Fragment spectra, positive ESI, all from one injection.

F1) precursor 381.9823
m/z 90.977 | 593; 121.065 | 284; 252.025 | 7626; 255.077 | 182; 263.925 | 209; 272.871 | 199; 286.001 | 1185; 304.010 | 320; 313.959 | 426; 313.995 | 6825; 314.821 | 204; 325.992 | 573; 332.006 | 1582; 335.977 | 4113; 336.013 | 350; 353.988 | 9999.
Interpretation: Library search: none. No confident formula. Losses from the precursor: CO to 353.988, CH2O2 to 335.977. RT = 2.8 min

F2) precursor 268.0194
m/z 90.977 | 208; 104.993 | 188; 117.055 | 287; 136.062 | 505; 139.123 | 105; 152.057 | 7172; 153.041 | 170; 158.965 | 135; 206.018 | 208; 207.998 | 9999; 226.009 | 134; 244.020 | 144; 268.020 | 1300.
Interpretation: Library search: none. No confident formula. Losses from the precursor: C2H4O2 to 207.998. RT = 0.7 min

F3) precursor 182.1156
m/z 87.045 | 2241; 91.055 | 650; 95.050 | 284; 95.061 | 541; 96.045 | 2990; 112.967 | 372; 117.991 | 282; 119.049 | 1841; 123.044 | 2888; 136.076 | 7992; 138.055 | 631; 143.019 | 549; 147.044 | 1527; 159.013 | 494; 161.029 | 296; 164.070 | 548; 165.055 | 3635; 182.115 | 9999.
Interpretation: Tentative composition C8H17NNaO2+. RT = 0.3 min

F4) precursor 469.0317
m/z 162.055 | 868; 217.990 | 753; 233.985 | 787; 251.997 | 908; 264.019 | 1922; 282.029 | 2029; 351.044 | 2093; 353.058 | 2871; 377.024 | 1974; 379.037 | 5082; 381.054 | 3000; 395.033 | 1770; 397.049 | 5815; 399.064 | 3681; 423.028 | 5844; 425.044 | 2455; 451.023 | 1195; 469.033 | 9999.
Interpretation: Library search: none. No confident formula. Losses from the precursor: H2O to 451.023, CO2 to 425.044, CH2O2 to 423.028, C2H2O3 to 395.033. RT = 2.9 min

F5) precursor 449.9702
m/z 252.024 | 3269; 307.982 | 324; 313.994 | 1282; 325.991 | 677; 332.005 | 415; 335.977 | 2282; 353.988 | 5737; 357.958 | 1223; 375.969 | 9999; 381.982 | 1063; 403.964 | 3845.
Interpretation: Reads as inorganic or metal-containing ion. Confidence 0.80. RT = 2.8 min

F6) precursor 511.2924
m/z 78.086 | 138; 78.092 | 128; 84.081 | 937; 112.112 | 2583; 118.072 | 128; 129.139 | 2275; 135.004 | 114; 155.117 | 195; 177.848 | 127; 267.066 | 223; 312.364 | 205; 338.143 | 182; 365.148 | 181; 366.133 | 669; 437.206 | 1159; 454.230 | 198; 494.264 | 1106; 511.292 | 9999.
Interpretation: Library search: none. No confident formula. Low-mass fragments fit 129.139 C7H17N2+, 112.112 C7H14N+, 84.081 C5H10N+. RT = 3.0 min

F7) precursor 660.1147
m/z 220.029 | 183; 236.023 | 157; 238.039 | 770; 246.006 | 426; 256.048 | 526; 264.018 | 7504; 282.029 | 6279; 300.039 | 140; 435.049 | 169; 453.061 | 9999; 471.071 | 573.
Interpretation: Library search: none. Formula candidates: C30H28Cl2N3O10+, score 0.10. RT = 2.8 min

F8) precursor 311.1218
m/z 84.081 | 185 <C5H10N+>; 105.001 | 101; 111.045 | 125 <C6H7O2+>; 113.021 | 1688 <C3H6NaO3+>; 130.086 | 206 <C6H12NO2+>; 153.202 | 91; 156.012 | 176; 156.063 | 94 <C5H11NNaO3+>; 156.076 | 265; 157.113 | 112; 160.812 | 101; 184.980 | 212; 214.940 | 98; 221.090 | 2014 <C9H14N2NaO3+>; 311.121 | 9999 <C12H20N2NaO6+ (precursor)>.
Interpretation: Tentative composition C12H20N2NaO6+. Confidence 0.58. RT = 0.5 min.
Possible structures for C12H20N2O6 [M+Na]+ (probability): 4-[5-(2,3,4-trihydroxybutyl)pyrazin-2-yl]butane-1,2,3-triol, OCC(O)C(O)Cc1cnc(CC(O)C(O)CO)cn1 (in silico) 0.12 | 4-[6-(2,3,4-trihydroxybutyl)pyrazin-2-yl]butane-1,2,3-triol, OCC(O)C(O)Cc1cncc(CC(O)C(O)CO)n1 0.04 | other 0.84

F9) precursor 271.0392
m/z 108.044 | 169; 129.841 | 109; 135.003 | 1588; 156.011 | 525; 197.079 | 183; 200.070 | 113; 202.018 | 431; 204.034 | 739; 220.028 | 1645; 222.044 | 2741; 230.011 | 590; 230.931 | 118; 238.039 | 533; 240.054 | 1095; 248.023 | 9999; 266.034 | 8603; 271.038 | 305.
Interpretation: Reads as metal adduct ion. Confidence 0.66. RT = 3.4 min

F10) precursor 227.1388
m/z 84.045 | 640 <C4H6NO+>; 84.081 | 3706 <C5H10N+>; 90.977 | 1911; 97.029 | 236 <C5H5O2+>; 98.976 | 192; 110.072 | 484; 116.071 | 1523 <C5H10NO2+>; 137.108 | 1455 <C8H13N2+>; 149.107 | 266 <C9H13N2+>; 158.964 | 202; 179.118 | 185 <C10H15N2O+>; 181.097 | 182 <C9H13N2O2+>; 189.007 | 186; 204.018 | 330; 209.090 | 413; 209.128 | 543 <C11H17N2O2+>; 222.028 | 196; 227.139 | 9999 <C11H19N2O3+ (precursor)>.
Interpretation: Tentative composition C11H19N2O3+. The call may need more than this one scan. Confidence 0.81. RT = 0.3 min.
Possible structures for C11H18N2O3 [M+H]+ (probability): 1-(piperidine-2-carbonyl)pyrrolidine-2-carboxylic acid, O=C(O)C1CCCN1C(=O)C1CCCCN1 0.33 | CC1CCNC1C(=O)N1CCCC1C(=O)O 0.03 | other 0.64

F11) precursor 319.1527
m/z 111.056 | 297; 132.045 | 309; 146.083 | 171; 187.088 | 176; 230.093 | 222; 231.077 | 1106 <C12H11N2O3+>; 233.140 | 588 <C12H17N4O+>; 237.122 | 289; 259.119 | 2447 <C13H15N4O2+>; 261.133 | 279; 277.130 | 9999 <C13H17N4O3+>; 284.114 | 591; 301.115 | 168; 301.146 | 168; 301.179 | 187; 302.125 | 5800 <C14H16N5O3+>; 312.367 | 218; 319.153 | 7621 <C14H19N6O3+ (precursor)>.
Interpretation: Tentative composition C14H19N6O3+. Confidence 0.77. RT = 2.9 min

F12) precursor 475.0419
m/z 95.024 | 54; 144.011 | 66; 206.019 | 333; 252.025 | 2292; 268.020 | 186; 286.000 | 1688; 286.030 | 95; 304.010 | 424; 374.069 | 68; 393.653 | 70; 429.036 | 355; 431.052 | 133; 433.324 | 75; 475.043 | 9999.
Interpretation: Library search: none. Formula candidates: C13H20N2O13PS+, score 0.34. Losses from the precursor: CH2O2 to 429.036. RT = 2.8 min

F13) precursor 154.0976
m/z 95.061 | 9999 <C5H7N2+ (piece *CCc1c[nH]cn1)>; 112.087 | 2798 <C5H10N3+>; 136.087 | 2479 <C7H10N3+>; 154.098 | 4436 <C7H12N3O+ (precursor)>.
Interpretation: Likely N-Acetylhistamine, CC(=O)NCCc1c[nH]cn1 (C7H11N3O, [M+H]+). Confidence 0.88. RT = 0.4 min.
Possible structures for C7H11N3O [M+H]+ (probability): N-Acetylhistamine, CC(=O)NCCc1c[nH]cn1 0.88 | other 0.12

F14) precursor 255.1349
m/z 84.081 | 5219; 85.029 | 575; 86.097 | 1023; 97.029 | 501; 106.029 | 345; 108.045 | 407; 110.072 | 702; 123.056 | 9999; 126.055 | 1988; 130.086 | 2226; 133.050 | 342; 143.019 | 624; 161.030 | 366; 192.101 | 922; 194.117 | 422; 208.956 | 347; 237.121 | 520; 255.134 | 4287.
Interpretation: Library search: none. Formula candidates: C12H19N2O4+, score 0.66. The first would be C12H18N2O4 as [M+H]+. Under C12H19N2O4+: main product ions: 130.086 C6H12NO2+, 126.055 C6H8NO2+, 123.056 C6H7N2O+, 108.045 C6H6NO+, 97.029 C5H5O2+, 86.097 C5H12N+, 85.029 C4H5O2+, 84.081 C5H10N+. RT = 0.3 min

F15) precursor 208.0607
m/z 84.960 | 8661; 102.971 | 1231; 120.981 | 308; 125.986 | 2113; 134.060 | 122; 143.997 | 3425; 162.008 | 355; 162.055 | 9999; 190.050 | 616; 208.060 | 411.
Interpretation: C10H10NO4+; most likely C10H9NO4 as [M+H]+. No structure assigned. Some main peaks are unassigned, so the spectrum may be mixed. RT = 2.7 min

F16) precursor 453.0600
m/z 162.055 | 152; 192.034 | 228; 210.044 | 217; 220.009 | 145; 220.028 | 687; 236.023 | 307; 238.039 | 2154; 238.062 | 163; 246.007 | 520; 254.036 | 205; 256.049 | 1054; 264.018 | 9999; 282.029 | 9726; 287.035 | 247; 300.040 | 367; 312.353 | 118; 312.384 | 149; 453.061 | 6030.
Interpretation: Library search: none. Formula candidates: C18H17N2O10S+, score 0.89. The first would be C18H16N2O10S as [M+H]+. Under C18H17N2O10S+: assigned ions: 282.029 C8H12NO8S+, 264.018 C8H10NO7S+, 246.007 C8H8NO6S+, 220.028 C7H10NO5S+. RT = 2.8 min

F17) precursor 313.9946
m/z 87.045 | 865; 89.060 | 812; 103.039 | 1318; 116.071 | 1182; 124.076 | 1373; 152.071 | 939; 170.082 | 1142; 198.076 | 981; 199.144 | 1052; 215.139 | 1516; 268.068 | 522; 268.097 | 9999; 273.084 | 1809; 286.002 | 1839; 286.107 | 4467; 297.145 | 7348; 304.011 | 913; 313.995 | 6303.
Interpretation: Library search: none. No confident formula. Low-mass fragments fit 103.039 C4H7O3+, 89.060 C4H9O2+, 87.045 C4H7O2+. RT = 2.8 min

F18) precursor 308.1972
m/z 78.092 | 74; 78.096 | 76; 84.082 | 78 <C5H10N+>; 86.097 | 108 <C5H12N+>; 112.920 | 63; 137.107 | 1163 <C8H13N2+>; 194.808 | 60; 220.180 | 190; 221.165 | 491 <C13H21N2O+>; 222.198 | 111; 246.197 | 141 <C15H24N3+>; 249.130 | 67; 262.191 | 232; 264.206 | 1121; 264.231 | 73; 266.186 | 660 <C14H24N3O2+>; 290.188 | 181 <C16H24N3O2+>; 308.197 | 9999 <C16H26N3O3+ (precursor)>.
Interpretation: Tentative composition C16H26N3O3+. Another ion of the same compound would help confirm this. Confidence 0.71. RT = 2.3 min

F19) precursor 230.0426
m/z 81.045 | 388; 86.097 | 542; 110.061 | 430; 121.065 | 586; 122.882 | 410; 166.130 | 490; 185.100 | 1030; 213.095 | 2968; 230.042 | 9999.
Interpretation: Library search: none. No confident formula. Low-mass fragments fit 121.065 C8H9O+, 110.061 C6H8NO+, 81.045 C4H5N2+. RT = 1.4 min

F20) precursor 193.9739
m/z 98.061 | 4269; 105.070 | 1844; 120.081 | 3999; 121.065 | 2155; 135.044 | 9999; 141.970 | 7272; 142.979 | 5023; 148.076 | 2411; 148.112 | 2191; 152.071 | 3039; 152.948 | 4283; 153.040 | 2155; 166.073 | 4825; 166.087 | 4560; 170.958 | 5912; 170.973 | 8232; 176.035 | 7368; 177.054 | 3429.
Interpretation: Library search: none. No confident formula. RT = 0.6 min

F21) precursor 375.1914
m/z 84.081 | 4846 <C5H10N+>; 86.097 | 184; 90.977 | 272; 130.086 | 2048 <C6H12NO2+>; 185.084 | 601 <C12H11NO+•>; 186.091 | 1108 <C12H12NO+>; 221.061 | 127; 246.112 | 5859 <C14H16NO3+>; 314.162 | 345; 330.170 | 1658 <C19H24NO4+>; 375.191 | 9999 <C20H27N2O5+ (precursor)>.
Interpretation: Tentative composition C20H27N2O5+. Confidence 0.58. RT = 0.5 min

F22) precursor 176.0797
m/z 84.081 | 756 <C5H10N+>; 84.960 | 1837; 87.045 | 2355; 90.055 | 477; 98.061 | 2480 <C5H8NO+>; 112.076 | 1024 <C6H10NO+>; 113.071 | 5268 <C5H9N2O+>; 114.055 | 1057; 115.087 | 1855; 116.071 | 2915; 130.017 | 455; 130.086 | 3025; 130.123 | 1229; 140.071 | 1127; 140.107 | 980; 158.081 | 857; 159.076 | 9091 <C7H10N3Na+•>; 176.080 | 9999 <C7H11N3NaO+ (precursor)>.
Interpretation: Likely N-Acetylhistamine, CC(=O)NCCc1c[nH]cn1 (C7H11N3O, [M+Na]+). Another ion of the same compound would help confirm this. Confidence 0.71. RT = 0.3 min

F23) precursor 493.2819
m/z 84.081 | 562 <C5H10N+>; 90.977 | 994; 98.097 | 493 <C6H12N+>; 112.112 | 1333 <C7H14N+>; 129.139 | 1047 <C7H17N2+>; 155.118 | 1045 <C8H15N2O+>; 198.161 | 654 <C10H20N3O+>; 212.177 | 503 <C11H22N3O+>; 220.934 | 975; 229.203 | 410 <C11H25N4O+>; 240.171 | 387 <C12H22N3O2+>; 251.071 | 486 <C16H11O3+>; 265.086 | 621 <C17H13O3+>; 288.921 | 1219; 322.144 | 395 <C20H20NO3+>; 464.254 | 1311; 476.256 | 885 <C28H34N3O4+>; 493.281 | 9999 <C28H37N4O4+ (precursor)>.
Interpretation: Tentatively O=C1C2c3cc(ccc3OC2c2ccc(O)cc2)C2CC(O)=NCCCN1CCCCNCCCN2 or a related isomer (C28H36N4O4, [M+H]+). Confidence 0.52. RT = 2.7 min.
Possible structures for C28H36N4O4 [M+H]+ (probability): O=C1C2c3cc(ccc3OC2c2ccc(O)cc2)C2CC(O)=NCCCN1CCCCNCCCN2 0.42 | O=C1CC2NCCCNCCCCN(CCCN1)C(=O)C1c3c(cccc32)OC1c1ccc(O)cc1 0.13 | O=C1CC2NCCCNCCCCN(CCCN1)C(=O)C=Cc1ccc(O)c(c1)Oc1ccc2cc1 0.06 | other 0.39

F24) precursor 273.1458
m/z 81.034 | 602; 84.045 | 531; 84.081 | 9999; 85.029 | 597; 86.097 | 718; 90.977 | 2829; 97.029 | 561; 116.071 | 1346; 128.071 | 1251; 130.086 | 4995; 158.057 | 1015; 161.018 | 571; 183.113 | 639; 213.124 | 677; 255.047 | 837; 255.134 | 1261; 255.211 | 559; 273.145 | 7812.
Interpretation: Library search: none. No confident formula. Low-mass fragments fit 130.086 C6H12NO2+, 128.071 C6H10NO2+, 116.071 C5H10NO2+, 97.029 C5H5O2+, 86.097 C5H12N+, 85.029 C4H5O2+, 84.081 C5H10N+, 84.045 C4H6NO+, 81.034 C5H5O+. RT = 0.3 min

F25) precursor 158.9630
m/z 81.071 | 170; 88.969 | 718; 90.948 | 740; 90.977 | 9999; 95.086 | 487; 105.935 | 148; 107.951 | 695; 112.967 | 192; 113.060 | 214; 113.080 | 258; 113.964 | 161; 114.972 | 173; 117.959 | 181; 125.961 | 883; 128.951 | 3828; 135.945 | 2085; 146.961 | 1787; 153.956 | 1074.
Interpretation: Reads as inorganic or metal-containing ion. Confidence 0.80. RT = 1.2 min

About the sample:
Source: Mus musculus
Instrument: Q Exactive
Preparation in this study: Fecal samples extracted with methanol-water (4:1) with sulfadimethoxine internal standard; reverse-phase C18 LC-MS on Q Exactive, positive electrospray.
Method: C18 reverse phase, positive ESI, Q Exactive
Material: feces
Health: healthy
Extract: methanol-water (4:1)
Project: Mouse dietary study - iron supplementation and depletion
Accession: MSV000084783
